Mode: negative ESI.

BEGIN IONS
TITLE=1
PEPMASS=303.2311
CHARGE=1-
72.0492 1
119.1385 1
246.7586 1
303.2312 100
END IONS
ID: Ion formula probably C20H31O2-. Elutes at 0.1 min. Energy setting: 35.

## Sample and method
Sample origin: Mus musculus
Acquired on: Thermo Q Exactive Orbitrap
Preparation in this study: Tissue homogenized in 80% methanol by bead mill, serum extracted with methanol, dried and reconstituted in 50% acetonitrile; ZIC-pHILIC UHPLC on Q Exactive Orbitrap, polarity switching.
Study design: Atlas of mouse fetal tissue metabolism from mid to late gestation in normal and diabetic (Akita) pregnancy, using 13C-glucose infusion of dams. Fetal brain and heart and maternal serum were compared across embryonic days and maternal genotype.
Material: fetal brain
Health: normal pregnancy (euglycemic)
Treatment: 13C-glucose infusion of dam for 3 hours
Genotype: wild type dam
Time: embryonic day 12
Study: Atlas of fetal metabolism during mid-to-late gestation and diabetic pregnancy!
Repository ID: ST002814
